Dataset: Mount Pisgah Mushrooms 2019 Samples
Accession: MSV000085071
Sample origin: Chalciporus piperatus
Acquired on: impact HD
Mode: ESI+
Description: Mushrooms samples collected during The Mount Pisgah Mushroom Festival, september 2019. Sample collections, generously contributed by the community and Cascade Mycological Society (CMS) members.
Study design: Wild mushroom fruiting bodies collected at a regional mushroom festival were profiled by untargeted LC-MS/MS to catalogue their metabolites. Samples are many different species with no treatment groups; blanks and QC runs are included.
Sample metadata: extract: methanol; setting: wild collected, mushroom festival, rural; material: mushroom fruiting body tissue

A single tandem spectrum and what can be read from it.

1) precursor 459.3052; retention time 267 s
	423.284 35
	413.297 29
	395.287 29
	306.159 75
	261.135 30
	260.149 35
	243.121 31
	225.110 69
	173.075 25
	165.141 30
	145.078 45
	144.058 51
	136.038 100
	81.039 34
Precursor loses 2 H2O to 423.284, CH2O2 to 413.297, CH2O2 + H2O to 395.287. No confident formula. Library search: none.
